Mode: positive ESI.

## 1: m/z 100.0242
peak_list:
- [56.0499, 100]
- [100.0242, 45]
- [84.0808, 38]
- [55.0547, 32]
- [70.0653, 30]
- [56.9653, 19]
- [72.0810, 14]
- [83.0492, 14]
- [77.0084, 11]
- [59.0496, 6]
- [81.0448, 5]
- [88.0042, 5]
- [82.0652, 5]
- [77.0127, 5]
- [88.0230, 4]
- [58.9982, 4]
Formula: undetermined. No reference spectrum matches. tR 0.2 min.

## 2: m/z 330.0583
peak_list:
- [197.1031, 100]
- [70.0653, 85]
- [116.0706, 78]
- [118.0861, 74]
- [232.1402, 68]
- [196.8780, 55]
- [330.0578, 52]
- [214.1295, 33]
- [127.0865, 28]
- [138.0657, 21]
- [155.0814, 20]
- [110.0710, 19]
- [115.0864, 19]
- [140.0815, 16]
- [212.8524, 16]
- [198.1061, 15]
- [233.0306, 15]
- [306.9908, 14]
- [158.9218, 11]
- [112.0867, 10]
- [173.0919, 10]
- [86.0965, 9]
Best ion formula, uncertain: C11H17KNO8+. This ion alone may not settle the call. tR 0.3 min.

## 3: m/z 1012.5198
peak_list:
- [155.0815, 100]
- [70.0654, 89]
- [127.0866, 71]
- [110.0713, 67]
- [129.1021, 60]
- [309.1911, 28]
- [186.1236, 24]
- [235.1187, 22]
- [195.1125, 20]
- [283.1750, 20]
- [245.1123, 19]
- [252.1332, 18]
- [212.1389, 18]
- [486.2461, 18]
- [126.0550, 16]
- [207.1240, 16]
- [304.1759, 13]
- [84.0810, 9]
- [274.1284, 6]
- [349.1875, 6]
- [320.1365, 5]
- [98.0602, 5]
Likely formula C46H69N13O13 ([M+H]+, ion C46H70N13O13+). Estimated probability 0.83. tR 0.5 min.
Peak assignments: 70.0654 C4H8N+ | 84.0810 C5H10N+ | 98.0602 C5H8NO+ | 110.0713 C5H8N3+ | 126.0550 C6H8NO2+ | 127.0866 C6H11N2O+ | 129.1021 C6H13N2O+ | 155.0815 C7H11N2O2+ | 186.1236 C8H16N3O2+ | 195.1125 C10H15N2O2+ | 207.1240 C10H15N4O+ | 212.1389 C10H18N3O2+ | 245.1123 C10H17N2O5+ | 252.1332 C12H18N3O3+

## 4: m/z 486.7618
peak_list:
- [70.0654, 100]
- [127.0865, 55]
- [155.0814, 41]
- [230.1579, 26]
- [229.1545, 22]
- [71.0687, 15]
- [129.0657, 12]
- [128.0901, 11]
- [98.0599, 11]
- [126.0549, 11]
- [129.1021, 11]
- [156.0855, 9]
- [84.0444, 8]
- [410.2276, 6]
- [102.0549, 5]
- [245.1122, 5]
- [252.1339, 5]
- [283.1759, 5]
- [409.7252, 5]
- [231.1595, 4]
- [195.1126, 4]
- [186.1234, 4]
Small ions: 129.0657 C5H9N2O2+, 127.0865 C6H11N2O+, 126.0549 C6H8NO2+, 102.0549 C4H8NO2+, 84.0444 C4H6NO+, 70.0654 C4H8N+. Possible markers: 70.0654 (proline immonium). Formula: undetermined. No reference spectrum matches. tR 1.2 min.

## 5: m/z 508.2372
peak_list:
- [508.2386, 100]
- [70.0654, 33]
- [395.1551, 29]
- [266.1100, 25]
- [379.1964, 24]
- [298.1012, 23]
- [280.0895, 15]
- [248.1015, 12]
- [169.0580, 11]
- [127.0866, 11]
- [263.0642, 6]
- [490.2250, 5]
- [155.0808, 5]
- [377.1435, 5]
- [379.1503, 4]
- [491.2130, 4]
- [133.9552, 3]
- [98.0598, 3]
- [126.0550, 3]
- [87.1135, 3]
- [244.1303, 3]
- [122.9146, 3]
Likely formula C21H35N5O8 ([M+Na]+, ion C21H35N5NaO8+). This ion alone may not settle the call. Estimated probability 0.87. tR 1.3 min.
Peak assignments: 70.0654 C4H8N+ | 98.0598 C5H8NO+ | 126.0550 C6H8NO2+ | 127.0866 C6H11N2O+ | 155.0808 C7H11N2O2+ | 169.0580 C5H10N2NaO3+ | 263.0642 C10H12N2NaO5+ | 298.1012 C10H17N3NaO6+ | 377.1435 C15H22N4NaO6+ (loss of C6H13NO2) | 379.1503 C18H23N2O7+ (loss of C3H12N3NaO) | 490.2250 C21H33N5NaO7+ (loss of H2O) | 491.2130 C21H32N4NaO8+ (loss of NH3) | 508.2386 C21H35N5NaO8+ precursor

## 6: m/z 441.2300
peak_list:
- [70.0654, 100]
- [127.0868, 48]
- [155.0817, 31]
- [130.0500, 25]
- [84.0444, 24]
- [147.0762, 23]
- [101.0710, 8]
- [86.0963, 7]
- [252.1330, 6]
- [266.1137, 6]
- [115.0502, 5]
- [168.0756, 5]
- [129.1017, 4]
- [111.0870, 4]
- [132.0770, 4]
Small ions: 155.0817 C7H11N2O2+, 147.0762 C5H11N2O3+, 130.0500 C5H8NO3+, 127.0868 C6H11N2O+, 115.0502 C4H7N2O2+, 101.0710 C4H9N2O+, 86.0963 C5H12N+, 84.0444 C4H6NO+, 70.0654 C4H8N+. Possible markers: 84.0444 (glutamate or glutamine fragment), 70.0654 (proline immonium). Formula: undetermined. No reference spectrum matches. tR 1.8 min.

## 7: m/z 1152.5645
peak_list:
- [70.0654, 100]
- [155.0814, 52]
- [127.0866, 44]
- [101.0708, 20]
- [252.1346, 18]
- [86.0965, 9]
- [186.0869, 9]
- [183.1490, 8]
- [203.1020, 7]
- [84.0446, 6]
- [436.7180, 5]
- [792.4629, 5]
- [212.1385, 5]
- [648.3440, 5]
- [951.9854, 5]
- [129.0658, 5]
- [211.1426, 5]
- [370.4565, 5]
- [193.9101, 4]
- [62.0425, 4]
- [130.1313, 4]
Small ions: 155.0814 C7H11N2O2+, 127.0866 C6H11N2O+, 101.0708 C4H9N2O+, 86.0965 C5H12N+, 84.0446 C4H6NO+, 70.0654 C4H8N+. Possible markers: 70.0654 (proline immonium). Formula: undetermined. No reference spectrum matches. tR 2.1 min.

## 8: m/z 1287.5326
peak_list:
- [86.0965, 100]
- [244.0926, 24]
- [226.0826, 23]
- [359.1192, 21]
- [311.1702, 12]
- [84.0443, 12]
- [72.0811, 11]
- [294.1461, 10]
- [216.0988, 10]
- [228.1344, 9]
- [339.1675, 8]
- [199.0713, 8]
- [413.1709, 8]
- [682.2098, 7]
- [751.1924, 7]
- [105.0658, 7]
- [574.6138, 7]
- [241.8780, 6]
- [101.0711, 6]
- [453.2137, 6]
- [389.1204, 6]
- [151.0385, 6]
Small ions: 105.0658 C3H9N2O2+, 101.0711 C4H9N2O+, 86.0965 C5H12N+, 84.0443 C4H6NO+, 72.0811 C4H10N+. Possible markers: 86.0965 (leucine or isoleucine immonium). Formula: undetermined. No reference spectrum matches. tR 2.6 min.

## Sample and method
Organism or sample type: Homo sapiens
Instrument: Q Exactive
Preparation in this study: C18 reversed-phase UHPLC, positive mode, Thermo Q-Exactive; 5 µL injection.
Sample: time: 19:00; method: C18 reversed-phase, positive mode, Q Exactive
Title: SEED - - part 1 Jan 2018
